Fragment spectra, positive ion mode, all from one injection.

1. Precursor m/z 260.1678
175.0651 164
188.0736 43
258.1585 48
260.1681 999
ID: Likely calcium adduct ion: CaC15H26N+. RT 4.2 min.

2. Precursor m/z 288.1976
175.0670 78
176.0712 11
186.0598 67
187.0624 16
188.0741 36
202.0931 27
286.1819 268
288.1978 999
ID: Likely calcium adduct ion: CaC17H30N+. RT 3.9 min.

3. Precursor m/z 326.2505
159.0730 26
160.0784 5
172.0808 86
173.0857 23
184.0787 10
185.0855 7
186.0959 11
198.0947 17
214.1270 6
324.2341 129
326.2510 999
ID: Composition C22H32NO+; not identified further. This scan alone may not settle the call. RT 4.2 min.

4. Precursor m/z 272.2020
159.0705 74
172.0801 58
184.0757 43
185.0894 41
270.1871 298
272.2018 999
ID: Best ion formula, uncertain: C18H26NO+. RT 3.8 min.

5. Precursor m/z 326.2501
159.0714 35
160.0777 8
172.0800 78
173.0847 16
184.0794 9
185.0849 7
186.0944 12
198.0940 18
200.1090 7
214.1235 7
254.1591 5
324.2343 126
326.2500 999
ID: Composition C22H32NO+; not identified further. RT 4.1 min.

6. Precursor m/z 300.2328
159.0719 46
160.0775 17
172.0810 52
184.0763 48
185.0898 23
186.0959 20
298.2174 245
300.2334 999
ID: Best ion formula, uncertain: C20H30NO+. This scan alone may not settle the call. RT 4.1 min.

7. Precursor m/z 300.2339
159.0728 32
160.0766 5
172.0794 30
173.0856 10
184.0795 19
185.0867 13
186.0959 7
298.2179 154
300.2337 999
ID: Best ion formula, uncertain: C20H30NO+. This scan alone may not settle the call. RT 4.0 min.

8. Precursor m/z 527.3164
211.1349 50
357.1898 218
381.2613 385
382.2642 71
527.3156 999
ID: Tentatively Rha-C10-C10, CCCCCCCC(CC(=O)O)OC(=O)CC(CCCCCCC)OC1OC(C)C(O)C(O)C1O or a related isomer (C26H48O9, [M+Na]+). Class: Fatty Acyls. RT 4.1 min.
Peak assignments: m/z 211.1349 C12H19O3+; m/z 381.2613 C20H38NaO5+; m/z 527.3156 precursor
Possible structures for C26H48O9 [M+Na]+ (probability): Rha-C10-C10, CCCCCCCC(CC(=O)O)OC(=O)CC(CCCCCCC)OC1OC(C)C(O)C(O)C1O (0.53); other (0.47)

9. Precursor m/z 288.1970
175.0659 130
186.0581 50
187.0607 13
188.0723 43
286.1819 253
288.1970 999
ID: Composition C18H26NO2+; not identified further. RT 3.9 min.

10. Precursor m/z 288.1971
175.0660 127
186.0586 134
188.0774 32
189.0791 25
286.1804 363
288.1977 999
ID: Best ion formula, uncertain: C18H26NO2+. RT 4.2 min.

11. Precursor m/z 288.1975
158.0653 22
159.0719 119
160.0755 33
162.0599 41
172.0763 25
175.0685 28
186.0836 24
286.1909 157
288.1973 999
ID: Best ion formula, uncertain: C18H26NO2+. RT 3.4 min.

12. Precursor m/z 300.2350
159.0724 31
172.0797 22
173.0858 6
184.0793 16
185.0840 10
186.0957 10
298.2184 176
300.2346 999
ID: Composition C20H30NO+; not identified further. RT 3.9 min.

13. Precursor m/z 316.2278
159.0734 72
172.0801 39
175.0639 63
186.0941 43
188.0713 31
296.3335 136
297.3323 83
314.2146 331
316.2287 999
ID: Best ion formula, uncertain: C20H30NO2+. This scan alone may not settle the call. RT 4.0 min.

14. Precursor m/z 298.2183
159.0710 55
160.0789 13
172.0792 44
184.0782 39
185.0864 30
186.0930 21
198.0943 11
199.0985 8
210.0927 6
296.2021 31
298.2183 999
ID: Best ion formula, uncertain: C20H28NO+. Another ion of the same compound would help confirm this. RT 3.8 min.

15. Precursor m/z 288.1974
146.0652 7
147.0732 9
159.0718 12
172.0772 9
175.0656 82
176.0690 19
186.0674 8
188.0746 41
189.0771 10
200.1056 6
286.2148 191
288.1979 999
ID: Best ion formula, uncertain: C18H26NO2+. This scan alone may not settle the call. RT 3.5 min.

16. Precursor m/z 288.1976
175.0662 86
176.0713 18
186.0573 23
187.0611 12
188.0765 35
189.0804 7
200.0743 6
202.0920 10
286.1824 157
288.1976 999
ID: Likely calcium adduct ion: CaC17H30N+. RT 3.7 min.

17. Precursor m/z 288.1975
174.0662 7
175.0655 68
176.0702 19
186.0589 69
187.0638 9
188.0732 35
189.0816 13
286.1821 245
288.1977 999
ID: Likely calcium adduct ion: CaC17H30N+. RT 3.8 min.

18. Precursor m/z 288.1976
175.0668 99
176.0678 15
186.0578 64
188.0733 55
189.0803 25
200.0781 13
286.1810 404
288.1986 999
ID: Likely calcium adduct ion: CaC17H30N+. RT 4.0 min.

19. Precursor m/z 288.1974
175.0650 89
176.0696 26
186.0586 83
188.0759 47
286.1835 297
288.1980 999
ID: Likely calcium adduct ion: CaC17H30N+. RT 4.1 min.

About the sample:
Species: Pseudomonas
Mass spectrometer: micrOTOF-Q II
Preparation in this study: Isolates cultured and extracted; LC-MS/MS on a Bruker micrOTOF-Q II.
This injection: method: micrOTOF-Q II LC-MS/MS
Title: 262 Pseudomonas Collection
